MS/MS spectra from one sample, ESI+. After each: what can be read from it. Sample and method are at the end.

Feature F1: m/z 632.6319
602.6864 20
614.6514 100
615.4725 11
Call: Best ion formula, uncertain: C42H82NO2+. Another ion of the same compound would help confirm this. Some main peaks are unassigned, so the spectrum may be mixed. tR 25.2 min.

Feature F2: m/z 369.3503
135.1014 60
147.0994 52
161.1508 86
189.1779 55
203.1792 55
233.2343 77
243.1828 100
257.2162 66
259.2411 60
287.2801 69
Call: Best ion formula, uncertain: C27H45+. This scan alone may not settle the call. Some main peaks are unassigned, so the spectrum may be mixed. tR 25.4 min.

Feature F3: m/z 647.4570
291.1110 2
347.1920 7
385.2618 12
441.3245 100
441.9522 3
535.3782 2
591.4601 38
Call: Ion formula C42H64O3P+; adduct and structure open. This scan alone may not settle the call. tR 24.6 min.

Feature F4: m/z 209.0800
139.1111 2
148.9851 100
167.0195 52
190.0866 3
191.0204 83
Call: Best ion formula, uncertain: C11H13O4+. This scan alone may not settle the call. Some main peaks are unassigned, so the spectrum may be mixed. tR 25.5 min.

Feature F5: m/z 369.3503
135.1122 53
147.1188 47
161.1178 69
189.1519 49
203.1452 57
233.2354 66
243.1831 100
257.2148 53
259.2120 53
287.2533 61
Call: Ion formula C27H45+; adduct and structure open. This scan alone may not settle the call. Some main peaks are unassigned, so the spectrum may be mixed. tR 25.7 min.

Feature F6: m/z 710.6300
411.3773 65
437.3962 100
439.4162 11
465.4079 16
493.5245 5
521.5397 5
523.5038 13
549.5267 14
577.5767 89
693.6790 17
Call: Best ion formula, uncertain: C43H84NO6+. Class: Glycerolipids. This scan alone may not settle the call. Estimated probability 0.83. tR 25.4 min.
Fragment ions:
  m/z 437.3962 C28H53O3+

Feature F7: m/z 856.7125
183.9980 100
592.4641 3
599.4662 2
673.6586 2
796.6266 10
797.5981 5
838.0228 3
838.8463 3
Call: Best ion formula, uncertain: C50H99NO7P+. This scan alone may not settle the call. Some main peaks are unassigned, so the spectrum may be mixed. tR 24.7 min.

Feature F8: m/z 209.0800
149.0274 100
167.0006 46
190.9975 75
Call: Best ion formula, uncertain: C11H13O4+. Some main peaks are unassigned, so the spectrum may be mixed. tR 24.8 min.

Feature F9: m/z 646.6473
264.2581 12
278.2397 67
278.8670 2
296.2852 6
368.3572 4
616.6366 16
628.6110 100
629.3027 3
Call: C43H84NO2+; most likely C43H85NO3 as [M+H-H2O]+. No structure assigned. Class: Sphingolipids. This scan alone may not settle the call. Estimated probability 0.92. tR 25.5 min.
Fragment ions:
  m/z 616.6366 C42H82NO+
  m/z 628.6110 C43H80O2+•

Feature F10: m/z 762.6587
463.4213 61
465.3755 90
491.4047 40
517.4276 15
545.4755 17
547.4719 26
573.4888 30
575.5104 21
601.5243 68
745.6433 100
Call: Best ion formula, uncertain: C47H88NO6+. tR 25.4 min.

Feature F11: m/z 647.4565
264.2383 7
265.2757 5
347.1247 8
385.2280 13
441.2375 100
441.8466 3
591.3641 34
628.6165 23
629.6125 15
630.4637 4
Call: Ion formula C42H64O3P+; adduct and structure open. This scan alone may not settle the call. tR 24.8 min.

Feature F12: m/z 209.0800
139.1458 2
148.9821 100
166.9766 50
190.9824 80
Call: Likely inorganic or metal-containing ion. Estimated probability 0.80. tR 24.9 min.

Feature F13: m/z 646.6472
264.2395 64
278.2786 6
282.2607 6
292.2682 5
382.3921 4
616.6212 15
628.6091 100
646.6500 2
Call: Best ion formula, uncertain: C43H84NO2+. This scan alone may not settle the call. tR 25.6 min.

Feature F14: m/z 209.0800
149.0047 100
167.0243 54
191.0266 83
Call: Best ion formula, uncertain: C11H13O4+. Some main peaks are unassigned, so the spectrum may be mixed. tR 25.6 min.

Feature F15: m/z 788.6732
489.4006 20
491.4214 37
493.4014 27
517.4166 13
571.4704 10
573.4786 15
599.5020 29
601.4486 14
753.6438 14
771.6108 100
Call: Ion formula C49H90NO6+; adduct and structure open. Some main peaks are unassigned, so the spectrum may be mixed. tR 25.6 min.

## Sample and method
Acquired on: LTQ Velos ETD
This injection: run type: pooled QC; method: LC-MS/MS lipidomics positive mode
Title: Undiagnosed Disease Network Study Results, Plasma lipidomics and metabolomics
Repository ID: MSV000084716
